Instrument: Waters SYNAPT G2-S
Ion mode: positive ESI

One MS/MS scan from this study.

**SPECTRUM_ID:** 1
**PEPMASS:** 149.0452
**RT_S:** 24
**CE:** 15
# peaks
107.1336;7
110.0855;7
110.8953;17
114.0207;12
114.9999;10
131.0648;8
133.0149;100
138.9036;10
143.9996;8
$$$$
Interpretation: Tentative formulas, best first: C6H5N4O+ 0.41.
